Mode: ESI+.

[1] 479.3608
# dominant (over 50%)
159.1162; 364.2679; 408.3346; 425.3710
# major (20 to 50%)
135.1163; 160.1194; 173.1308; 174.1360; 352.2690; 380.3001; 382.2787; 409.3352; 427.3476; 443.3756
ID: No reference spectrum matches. No formula scored well. Observed at 9.1 min.

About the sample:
Source given for the study: eudicotyledons
Acquired on: Maxis II q-TOF
Preparation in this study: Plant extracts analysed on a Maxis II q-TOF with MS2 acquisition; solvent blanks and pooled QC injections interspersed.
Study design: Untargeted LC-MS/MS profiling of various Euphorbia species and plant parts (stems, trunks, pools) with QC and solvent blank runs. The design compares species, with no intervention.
Data set: Various plant parts
